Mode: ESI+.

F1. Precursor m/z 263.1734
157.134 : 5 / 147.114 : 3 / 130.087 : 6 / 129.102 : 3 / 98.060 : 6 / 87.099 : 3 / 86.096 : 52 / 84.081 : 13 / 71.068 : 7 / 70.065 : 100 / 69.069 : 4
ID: By mass alone: 130.087 C6H12NO2+, 98.060 C5H8NO+, 86.096 C5H12N+, 84.081 C5H10N+, 70.065 C4H8N+. Possible markers: 86.096 (leucine or isoleucine immonium), 70.065 (proline immonium). No confident formula. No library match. Elutes at 340 s.

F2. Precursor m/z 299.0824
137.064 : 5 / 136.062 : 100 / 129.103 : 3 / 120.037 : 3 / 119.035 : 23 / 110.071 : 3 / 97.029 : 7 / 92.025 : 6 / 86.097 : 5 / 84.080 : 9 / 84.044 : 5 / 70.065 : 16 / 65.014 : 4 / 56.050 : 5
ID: By mass alone: 119.035 C5H3N4+, 97.029 C5H5O2+, 92.025 C4H2N3+, 86.097 C5H12N+, 84.080 C5H10N+, 70.065 C4H8N+. Possible markers: 70.065 (proline immonium). No confident formula. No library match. Elutes at 341 s.

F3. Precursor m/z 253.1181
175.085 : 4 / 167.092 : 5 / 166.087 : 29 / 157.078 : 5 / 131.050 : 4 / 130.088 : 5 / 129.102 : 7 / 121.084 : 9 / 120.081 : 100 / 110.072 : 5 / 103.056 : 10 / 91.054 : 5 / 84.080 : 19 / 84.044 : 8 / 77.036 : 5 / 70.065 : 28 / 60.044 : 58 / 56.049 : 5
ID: [M+H]+ of C12H16N2O4; probably Ser-phe, NC(CO)C(=O)NC(Cc1ccccc1)C(=O)O or a near isomer. Elutes at 342 s.
Chance of each structure for C12H16N2O4 [M+H]+: Ser-phe, NC(CO)C(=O)NC(Cc1ccccc1)C(=O)O: 0.71 | other: 0.29
Fragment ions: m/z 56.049 C3H6N+ | m/z 60.044 C2H6NO+ | m/z 70.065 C4H8N+ | m/z 84.044 C4H6NO+ | m/z 84.080 C5H10N+ | m/z 91.054 C7H7+ | m/z 120.081 C8H10N+ | m/z 129.102 C6H13N2O+ | m/z 131.050 C9H7O+ | m/z 166.087 C9H12NO2+

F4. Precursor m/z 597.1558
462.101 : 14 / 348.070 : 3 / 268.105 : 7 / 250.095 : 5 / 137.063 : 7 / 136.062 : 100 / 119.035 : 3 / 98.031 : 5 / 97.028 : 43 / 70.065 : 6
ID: Tentatively Nc1ncnc2c1ncn2C1OC(COP(=O)(O)OC2C(CO)OC(n3cnc4c(N)ncnc43)C2O)C(O)C1O or a related isomer (C20H25N10O10P, [M+H]+). Elutes at 343 s.
Chance of each structure for C20H25N10O10P [M+H]+: Nc1ncnc2c1ncn2C1OC(COP(=O)(O)OC2C(CO)OC(n3cnc4c(N)ncnc43)C2O)C(O)C1O: 0.32 | Nc1ncnc2c1ncn2C1OC(COP(=O)(O)OC2C(O)C(CO)OC2n2cnc3c(N)ncnc32)C(O)C1O: 0.10 | Nc1ncnc2c1ncn2C1OC(COP(=O)(O)OCC2OC(n3cnc4c(N)ncnc43)C(O)C2O)C(O)C1O: 0.04 | COC1OC(n2cnc3c(N)ncnc32)C(O)C1OP(=O)(O)OCC1OC(n2cnc3c(N)ncnc32)C(O)C1O: 0.04 | other: 0.50
Fragment ions: m/z 70.065 C4H8N+ | m/z 97.028 C5H5O2+ | m/z 136.062 C5H6N5+

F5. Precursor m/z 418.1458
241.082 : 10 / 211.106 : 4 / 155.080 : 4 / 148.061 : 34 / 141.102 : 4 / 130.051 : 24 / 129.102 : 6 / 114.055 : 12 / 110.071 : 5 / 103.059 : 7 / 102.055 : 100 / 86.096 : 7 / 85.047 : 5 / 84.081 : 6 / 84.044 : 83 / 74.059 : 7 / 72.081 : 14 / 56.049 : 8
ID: Ion C16H24N3O10+, likely [M+H]+ of C16H23N3O10; structure open. Elutes at 343 s.
Fragment ions: m/z 56.049 C3H6N+ | m/z 72.081 C4H10N+ | m/z 84.044 C4H6NO+ | m/z 84.081 C5H10N+ | m/z 86.096 C5H12N+ | m/z 102.055 C4H8NO2+ | m/z 110.071 C5H8N3+ | m/z 114.055 C5H8NO2+ | m/z 129.102 C6H13N2O+ | m/z 130.051 C5H8NO3+ | m/z 141.102 C7H13N2O+ | m/z 148.061 C5H10NO4+ | m/z 241.082 C10H13N2O5+

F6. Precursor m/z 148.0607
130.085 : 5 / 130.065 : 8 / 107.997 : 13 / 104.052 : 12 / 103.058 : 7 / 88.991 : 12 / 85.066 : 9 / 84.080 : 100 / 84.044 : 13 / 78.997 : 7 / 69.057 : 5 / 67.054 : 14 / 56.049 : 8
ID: Best ion formula, uncertain: C5H10NO4+. May be an in-source fragment. Elutes at 345 s.

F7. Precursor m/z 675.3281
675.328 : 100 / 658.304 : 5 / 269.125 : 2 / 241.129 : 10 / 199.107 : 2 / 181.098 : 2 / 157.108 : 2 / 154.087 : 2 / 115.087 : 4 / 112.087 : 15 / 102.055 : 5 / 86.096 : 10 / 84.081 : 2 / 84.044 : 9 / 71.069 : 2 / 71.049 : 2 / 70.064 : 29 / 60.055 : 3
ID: Best ion formula, uncertain: C27H47N8O12+. Elutes at 346 s.
Fragment ions: m/z 70.064 C4H8N+ | m/z 71.049 C4H7O+ | m/z 84.044 C4H6NO+ | m/z 84.081 C5H10N+ | m/z 86.096 C5H12N+ | m/z 102.055 C4H8NO2+ | m/z 112.087 C5H10N3+ | m/z 115.087 C5H11N2O+ | m/z 154.087 C8H12NO2+ | m/z 157.108 C6H13N4O+ | m/z 658.304 C27H44N7O12+ | m/z 675.328 C27H47N8O12+ precursor

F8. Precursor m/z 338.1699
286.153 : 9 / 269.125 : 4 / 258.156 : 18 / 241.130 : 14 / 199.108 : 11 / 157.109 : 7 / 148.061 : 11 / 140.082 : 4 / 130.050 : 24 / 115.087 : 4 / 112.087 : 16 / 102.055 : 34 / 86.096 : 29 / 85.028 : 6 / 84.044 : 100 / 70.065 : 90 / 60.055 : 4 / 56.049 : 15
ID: By mass alone: 157.109 C6H13N4O+, 130.050 C5H8NO3+, 102.055 C4H8NO2+, 86.096 C5H12N+, 84.044 C4H6NO+, 70.065 C4H8N+, 56.049 C3H6N+. Possible markers: 86.096 (leucine or isoleucine immonium), 84.044 (glutamate or glutamine fragment), 70.065 (proline immonium). No confident formula. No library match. Elutes at 346 s.

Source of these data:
Source: Pseudomonas aeruginosa
Acquired on: timsTOF Pro
Run details: method: reversed-phase C18 LC-MS, ESI positive, timsTOF Pro; time: grown to OD600 about 2; material: bacterial cell pellet; medium: LB medium; strain: isolate CH2690; extract: methanol
Dataset: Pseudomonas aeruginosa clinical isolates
